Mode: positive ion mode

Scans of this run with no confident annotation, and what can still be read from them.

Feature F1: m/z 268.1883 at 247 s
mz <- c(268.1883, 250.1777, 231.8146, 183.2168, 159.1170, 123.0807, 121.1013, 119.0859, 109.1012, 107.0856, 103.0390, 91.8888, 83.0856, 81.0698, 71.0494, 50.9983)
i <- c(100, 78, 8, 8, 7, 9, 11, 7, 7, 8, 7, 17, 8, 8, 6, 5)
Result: Mass differences fit H2O to 250.1777. Fragments with one fitting formula: 103.0390 C4H7O3+, 83.0856 C6H11+, 71.0494 C4H7O+. Formula candidates: C13H27NNaO3+ 0.32. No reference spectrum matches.

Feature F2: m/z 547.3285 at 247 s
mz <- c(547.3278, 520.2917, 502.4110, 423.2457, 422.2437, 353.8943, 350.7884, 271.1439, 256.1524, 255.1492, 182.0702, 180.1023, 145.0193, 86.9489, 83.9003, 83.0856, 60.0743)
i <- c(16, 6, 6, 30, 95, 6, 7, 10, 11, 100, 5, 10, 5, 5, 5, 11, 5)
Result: Fragments: 422.2437 C25H32N3O3+, 255.1492 C16H19N2O+, 83.0856 C6H11+. Ion C32H43N4O4+, likely [M+H]+ of C32H42N4O4; structure open. Class: Tetrapyrroles and derivatives.

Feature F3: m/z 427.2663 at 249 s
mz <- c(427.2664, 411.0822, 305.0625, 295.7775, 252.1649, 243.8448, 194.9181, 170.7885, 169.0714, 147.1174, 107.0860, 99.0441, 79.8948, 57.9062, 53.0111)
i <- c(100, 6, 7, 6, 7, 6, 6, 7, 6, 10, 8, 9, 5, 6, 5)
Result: Composition C21H40NaO7+; not identified further. This ion alone may not settle the call.

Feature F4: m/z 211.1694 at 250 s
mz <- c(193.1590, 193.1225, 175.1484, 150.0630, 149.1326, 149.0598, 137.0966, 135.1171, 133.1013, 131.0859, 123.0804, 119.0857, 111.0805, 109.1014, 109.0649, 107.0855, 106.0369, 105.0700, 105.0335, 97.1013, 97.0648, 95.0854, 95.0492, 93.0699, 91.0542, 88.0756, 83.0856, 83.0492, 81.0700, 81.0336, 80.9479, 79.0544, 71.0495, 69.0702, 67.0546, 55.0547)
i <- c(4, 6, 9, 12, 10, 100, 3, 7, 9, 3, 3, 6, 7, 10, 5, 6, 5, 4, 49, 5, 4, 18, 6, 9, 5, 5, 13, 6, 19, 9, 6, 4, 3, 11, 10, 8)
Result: Main product ions: 95.0854 C7H11+, 83.0856 C6H11+, 81.0700 C6H9+. Ion C13H23O2+, likely [M+H]+ of C13H22O2; structure open.

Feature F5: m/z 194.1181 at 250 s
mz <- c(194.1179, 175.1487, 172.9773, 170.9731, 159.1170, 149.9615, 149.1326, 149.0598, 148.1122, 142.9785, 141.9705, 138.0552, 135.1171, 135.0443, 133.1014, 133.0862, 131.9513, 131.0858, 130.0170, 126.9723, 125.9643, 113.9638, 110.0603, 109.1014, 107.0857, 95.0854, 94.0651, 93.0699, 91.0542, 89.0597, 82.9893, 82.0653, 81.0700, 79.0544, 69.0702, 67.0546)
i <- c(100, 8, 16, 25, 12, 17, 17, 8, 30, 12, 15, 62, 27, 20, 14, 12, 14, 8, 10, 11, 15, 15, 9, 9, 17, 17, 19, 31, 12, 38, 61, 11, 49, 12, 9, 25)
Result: Mass differences fit C2H7N to 149.0598, CH2O2 to 148.1122, C4H8 to 138.0552, C3H9N to 135.0443. Ion formula probably C11H16NO2+. A better scan would help confirm this.

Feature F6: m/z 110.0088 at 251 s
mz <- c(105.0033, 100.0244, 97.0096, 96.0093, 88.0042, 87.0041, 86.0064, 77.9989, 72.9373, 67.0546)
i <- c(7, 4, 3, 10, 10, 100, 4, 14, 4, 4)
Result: Likely magnesium adduct ion: MgC3H4NO2+.

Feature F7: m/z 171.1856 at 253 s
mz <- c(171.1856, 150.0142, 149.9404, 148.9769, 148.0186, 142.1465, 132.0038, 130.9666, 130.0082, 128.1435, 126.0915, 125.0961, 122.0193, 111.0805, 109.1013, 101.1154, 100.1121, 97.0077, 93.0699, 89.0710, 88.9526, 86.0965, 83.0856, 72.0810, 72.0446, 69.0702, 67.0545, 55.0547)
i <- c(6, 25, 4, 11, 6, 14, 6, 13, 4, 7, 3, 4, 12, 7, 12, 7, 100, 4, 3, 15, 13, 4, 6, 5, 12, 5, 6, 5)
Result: Main product ions: 128.1435 C8H18N+, 100.1121 C6H14N+, 83.0856 C6H11+, 67.0545 C5H7+. Ion C10H23N2+, likely [M+H]+ of C10H22N2; structure open.

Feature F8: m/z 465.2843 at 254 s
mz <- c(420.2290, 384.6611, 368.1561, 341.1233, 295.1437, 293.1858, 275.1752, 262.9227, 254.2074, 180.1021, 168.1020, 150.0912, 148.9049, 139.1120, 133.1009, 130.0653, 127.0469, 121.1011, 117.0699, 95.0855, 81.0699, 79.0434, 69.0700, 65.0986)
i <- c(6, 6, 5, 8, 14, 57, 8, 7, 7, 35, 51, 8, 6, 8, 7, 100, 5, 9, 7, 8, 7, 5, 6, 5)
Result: Fragments with one fitting formula: 150.0912 C9H12NO+, 139.1120 C9H15O+, 130.0653 C9H8N+, 121.1011 C9H13+, 95.0855 C7H11+. Possible markers: 130.0653 (indole methylene). Formula: undetermined. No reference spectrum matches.
